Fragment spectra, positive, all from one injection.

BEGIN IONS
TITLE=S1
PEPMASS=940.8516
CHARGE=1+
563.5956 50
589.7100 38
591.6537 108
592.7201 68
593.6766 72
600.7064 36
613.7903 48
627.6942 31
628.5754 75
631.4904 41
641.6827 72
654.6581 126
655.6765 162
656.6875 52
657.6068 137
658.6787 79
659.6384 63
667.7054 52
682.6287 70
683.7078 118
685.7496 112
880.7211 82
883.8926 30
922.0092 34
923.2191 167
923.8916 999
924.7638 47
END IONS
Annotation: Tentative composition C57H114NO8+. A better scan would help confirm this. Eluted at 72.4 min.

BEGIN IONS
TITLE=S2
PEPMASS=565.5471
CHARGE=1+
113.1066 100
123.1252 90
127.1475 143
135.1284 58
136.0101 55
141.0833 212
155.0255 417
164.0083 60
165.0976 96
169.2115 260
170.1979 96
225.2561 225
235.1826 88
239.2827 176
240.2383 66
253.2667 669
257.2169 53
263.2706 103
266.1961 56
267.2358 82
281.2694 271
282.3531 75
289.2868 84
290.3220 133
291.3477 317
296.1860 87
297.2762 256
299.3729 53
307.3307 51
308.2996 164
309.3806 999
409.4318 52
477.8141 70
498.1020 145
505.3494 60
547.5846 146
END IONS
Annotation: Fragments with one fitting formula: 127.1475 C9H19+, 113.1066 C6H13N2+. Eluted at 72.6 min.

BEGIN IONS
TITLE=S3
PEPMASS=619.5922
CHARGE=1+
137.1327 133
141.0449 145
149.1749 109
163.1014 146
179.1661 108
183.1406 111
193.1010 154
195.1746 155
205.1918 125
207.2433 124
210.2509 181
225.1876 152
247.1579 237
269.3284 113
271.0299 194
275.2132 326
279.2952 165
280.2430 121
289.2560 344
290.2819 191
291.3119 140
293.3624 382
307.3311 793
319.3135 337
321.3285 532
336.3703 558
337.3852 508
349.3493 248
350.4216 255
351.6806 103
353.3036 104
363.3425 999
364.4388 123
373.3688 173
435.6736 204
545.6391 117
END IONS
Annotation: Fragments with one fitting formula: 141.0449 C9H5N2+, 137.1327 C10H17+. Eluted at 72.9 min.

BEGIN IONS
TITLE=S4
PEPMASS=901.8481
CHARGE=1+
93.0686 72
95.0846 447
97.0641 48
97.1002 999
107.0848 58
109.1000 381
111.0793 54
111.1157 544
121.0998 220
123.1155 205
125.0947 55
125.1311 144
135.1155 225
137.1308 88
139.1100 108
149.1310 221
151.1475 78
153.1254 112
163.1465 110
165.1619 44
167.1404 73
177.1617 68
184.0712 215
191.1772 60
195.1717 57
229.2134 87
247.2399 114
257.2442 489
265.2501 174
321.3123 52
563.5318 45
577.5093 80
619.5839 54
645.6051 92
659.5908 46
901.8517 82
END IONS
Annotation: Fragments with one fitting formula: 151.1475 C11H19+, 107.0848 C8H11+. Eluted at 73.4 min.

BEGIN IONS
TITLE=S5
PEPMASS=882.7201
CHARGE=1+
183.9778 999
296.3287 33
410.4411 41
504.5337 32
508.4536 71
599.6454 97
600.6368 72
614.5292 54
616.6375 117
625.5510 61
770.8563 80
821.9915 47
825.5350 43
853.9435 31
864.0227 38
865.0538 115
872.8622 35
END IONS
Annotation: A weak lead: PC O-44:4, C52H98NO7P, [M+H]+. What was isolated is the M+2 isotope of that ion. Eluted at 74.2 min.

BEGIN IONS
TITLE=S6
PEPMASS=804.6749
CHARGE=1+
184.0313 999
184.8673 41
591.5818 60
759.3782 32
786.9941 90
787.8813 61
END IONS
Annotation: Tentative composition C46H93NO7P+. What was isolated is the M+2 isotope of that ion. Eluted at 75.9 min.

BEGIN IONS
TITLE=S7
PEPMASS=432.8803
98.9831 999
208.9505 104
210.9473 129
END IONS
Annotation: Likely inorganic or metal-containing ion. Eluted at 77.0 min.

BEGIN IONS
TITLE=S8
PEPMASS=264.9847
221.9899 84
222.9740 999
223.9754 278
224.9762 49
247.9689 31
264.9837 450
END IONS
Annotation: Likely inorganic or metal-containing ion. Eluted at 77.4 min.

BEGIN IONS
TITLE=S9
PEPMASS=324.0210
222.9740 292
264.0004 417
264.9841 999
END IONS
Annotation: Likely inorganic or metal-containing ion. A better scan would help confirm this. Eluted at 77.8 min.

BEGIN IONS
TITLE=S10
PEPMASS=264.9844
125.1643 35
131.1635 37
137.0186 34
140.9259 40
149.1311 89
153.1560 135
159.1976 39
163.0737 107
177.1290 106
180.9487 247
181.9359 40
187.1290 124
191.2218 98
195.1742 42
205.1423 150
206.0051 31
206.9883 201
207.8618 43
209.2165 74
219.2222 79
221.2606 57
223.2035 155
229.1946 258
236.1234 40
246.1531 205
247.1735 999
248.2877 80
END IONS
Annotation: Likely inorganic or metal-containing ion. A better scan would help confirm this. Eluted at 78.6 min.

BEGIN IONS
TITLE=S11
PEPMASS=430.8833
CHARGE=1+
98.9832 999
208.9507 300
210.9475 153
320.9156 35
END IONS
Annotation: Likely inorganic or metal-containing ion. Eluted at 78.8 min.

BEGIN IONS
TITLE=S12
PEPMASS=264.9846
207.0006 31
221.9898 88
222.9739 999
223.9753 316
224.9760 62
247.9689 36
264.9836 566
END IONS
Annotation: Likely inorganic or metal-containing ion. Eluted at 79.6 min.

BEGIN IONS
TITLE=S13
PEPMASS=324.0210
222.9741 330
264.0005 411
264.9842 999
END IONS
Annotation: Precursor loses C2H4O2 to 264.0005. Tentative formulas, best first: C18H8ClFNO2+ (100% of fragment height); C10H14NO7S2+ (100% of fragment height). If right, neutral C18H7ClFNO2, [M+H]+. Eluted at 80.1 min.

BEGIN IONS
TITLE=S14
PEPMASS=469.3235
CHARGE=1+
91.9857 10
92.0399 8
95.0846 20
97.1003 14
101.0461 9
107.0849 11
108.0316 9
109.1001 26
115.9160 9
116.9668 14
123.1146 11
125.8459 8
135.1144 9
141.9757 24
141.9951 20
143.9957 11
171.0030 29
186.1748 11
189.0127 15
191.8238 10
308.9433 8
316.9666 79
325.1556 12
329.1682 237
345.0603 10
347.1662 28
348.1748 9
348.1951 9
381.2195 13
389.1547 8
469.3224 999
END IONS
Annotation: Fragments with one fitting formula: 97.1003 C7H13+, 95.0846 C7H11+. Eluted at 80.4 min.

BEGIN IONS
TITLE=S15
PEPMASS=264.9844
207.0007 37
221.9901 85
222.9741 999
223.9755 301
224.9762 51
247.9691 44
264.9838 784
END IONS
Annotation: Likely inorganic or metal-containing ion. Eluted at 80.6 min.

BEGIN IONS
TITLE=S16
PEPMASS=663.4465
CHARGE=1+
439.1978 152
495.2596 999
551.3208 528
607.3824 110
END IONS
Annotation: Precursor loses C4H8 to 607.3824. Tentative formulas, best first: C38H63O9+ (100% of fragment height). If right, neutral C38H62O9, [M+H]+. Assuming C38H63O9+: fragments: 607.3824 C34H55O9+, 551.3208 C30H47O9+, 495.2596 C26H39O9+, 439.1978 C22H31O9+. Eluted at 81.6 min.

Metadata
Organism or sample type: Homo sapiens
Instrument: LTQ Orbitrap Velos
Time: 24 h
Extract: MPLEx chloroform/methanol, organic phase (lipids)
Strain: Calu-3
Treatment: pandemic H1N1 influenza virus (Cal04)
Method: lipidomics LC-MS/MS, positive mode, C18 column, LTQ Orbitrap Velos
Material: cultured lung cells, lipid extract
Data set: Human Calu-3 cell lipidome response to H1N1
